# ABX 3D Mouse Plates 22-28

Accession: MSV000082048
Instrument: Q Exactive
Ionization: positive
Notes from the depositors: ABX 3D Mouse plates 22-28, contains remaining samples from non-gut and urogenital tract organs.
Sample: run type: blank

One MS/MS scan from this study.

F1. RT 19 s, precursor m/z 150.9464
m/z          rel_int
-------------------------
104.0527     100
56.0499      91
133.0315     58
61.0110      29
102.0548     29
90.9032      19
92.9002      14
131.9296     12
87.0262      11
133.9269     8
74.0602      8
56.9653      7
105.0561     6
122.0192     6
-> Unknown.
